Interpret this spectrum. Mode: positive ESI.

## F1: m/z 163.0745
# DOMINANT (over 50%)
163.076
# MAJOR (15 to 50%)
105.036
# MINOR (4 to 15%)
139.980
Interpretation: Tentative composition C10H11O2+. This scan alone may not settle the call. RT = 0.9 min

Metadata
Instrument: maXis
Study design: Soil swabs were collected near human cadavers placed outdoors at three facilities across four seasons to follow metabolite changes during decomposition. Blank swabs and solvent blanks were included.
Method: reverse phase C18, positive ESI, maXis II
Run type: blank
Study: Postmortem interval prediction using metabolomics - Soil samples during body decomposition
